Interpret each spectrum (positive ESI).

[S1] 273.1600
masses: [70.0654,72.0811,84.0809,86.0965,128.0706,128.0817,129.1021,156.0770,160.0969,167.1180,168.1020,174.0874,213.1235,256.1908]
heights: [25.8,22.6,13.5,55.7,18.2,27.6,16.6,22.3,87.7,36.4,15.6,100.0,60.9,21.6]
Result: Fragments with one fitting formula: 86.0965 C5H12N+, 84.0809 C5H10N+, 72.0811 C4H10N+, 70.0654 C4H8N+. Commonly read as 86.0965 (leucine or isoleucine immonium), 70.0654 (proline immonium), though other structures fit. Retention 1.4 min.

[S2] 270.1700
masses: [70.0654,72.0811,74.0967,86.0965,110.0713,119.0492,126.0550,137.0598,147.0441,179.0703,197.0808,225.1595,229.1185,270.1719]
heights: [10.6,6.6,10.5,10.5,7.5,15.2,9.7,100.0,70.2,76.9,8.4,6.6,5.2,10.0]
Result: Ion C14H24NO4+, likely [M+H]+ of C14H23NO4; structure open. Retention 1.4 min.

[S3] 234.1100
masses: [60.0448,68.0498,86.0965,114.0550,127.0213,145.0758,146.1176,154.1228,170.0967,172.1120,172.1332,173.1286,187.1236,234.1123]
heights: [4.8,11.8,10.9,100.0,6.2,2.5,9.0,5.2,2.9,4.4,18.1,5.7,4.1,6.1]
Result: Ion C11H17NNaO3+, likely [M+Na]+ of C11H17NO3; structure open. Class: Carboxylic acids and derivatives. Another ion of the same compound would help confirm this. Retention 1.5 min.

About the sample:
Source given for the study: environmental samples
Acquired on: Q Exactive
Preparation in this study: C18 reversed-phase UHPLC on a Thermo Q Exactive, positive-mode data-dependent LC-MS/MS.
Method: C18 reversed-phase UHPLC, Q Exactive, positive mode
Study: EMP 500 Metabolomics
MassIVE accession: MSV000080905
